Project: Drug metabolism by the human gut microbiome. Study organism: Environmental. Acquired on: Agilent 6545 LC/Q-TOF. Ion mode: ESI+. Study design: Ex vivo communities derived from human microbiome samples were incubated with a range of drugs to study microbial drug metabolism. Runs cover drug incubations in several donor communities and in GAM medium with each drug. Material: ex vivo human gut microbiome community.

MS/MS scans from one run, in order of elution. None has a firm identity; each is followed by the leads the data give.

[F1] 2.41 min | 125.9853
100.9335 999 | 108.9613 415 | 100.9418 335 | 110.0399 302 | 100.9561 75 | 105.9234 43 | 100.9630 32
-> Reads as inorganic or metal-containing ion. Confidence 0.80.

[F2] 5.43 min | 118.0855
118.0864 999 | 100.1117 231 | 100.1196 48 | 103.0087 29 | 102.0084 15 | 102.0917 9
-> Best ion formula, uncertain: C5H12NO2+.

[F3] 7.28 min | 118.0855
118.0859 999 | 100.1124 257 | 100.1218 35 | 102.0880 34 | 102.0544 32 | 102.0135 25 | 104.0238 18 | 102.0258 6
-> Best ion formula, uncertain: C5H12NO2+.

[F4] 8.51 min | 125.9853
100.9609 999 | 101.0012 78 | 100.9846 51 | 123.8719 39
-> Reads as inorganic or metal-containing ion. This scan alone may not settle the call. Confidence 0.70.

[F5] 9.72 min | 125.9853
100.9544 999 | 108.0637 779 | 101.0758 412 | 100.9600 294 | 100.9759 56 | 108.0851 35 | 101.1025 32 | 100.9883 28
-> Reads as inorganic or metal-containing ion. This scan alone may not settle the call. Confidence 0.77.

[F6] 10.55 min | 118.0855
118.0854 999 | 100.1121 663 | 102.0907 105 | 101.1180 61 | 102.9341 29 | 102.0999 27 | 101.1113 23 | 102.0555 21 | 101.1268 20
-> Best ion formula, uncertain: C5H12NO2+.

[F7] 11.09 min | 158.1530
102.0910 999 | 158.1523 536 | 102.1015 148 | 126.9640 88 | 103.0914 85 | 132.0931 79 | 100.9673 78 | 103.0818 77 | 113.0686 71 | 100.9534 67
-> Mass differences fit C4H8 to 102.0910. Candidate ion formulas, none certain: C9H20NO+ 0.09.

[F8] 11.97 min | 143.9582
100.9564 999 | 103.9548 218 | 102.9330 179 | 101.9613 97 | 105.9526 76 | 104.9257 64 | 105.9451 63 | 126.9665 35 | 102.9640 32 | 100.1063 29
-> Reads as inorganic or metal-containing ion. Confidence 0.80.

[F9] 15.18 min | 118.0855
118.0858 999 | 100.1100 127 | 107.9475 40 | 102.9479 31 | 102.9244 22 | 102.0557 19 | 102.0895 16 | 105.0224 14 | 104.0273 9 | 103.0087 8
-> Best ion formula, uncertain: C5H12NO2+. This scan alone may not settle the call.

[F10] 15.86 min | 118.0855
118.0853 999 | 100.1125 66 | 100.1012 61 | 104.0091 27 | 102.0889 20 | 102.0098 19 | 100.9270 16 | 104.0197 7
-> Best ion formula, uncertain: C5H12NO2+. This scan alone may not settle the call.
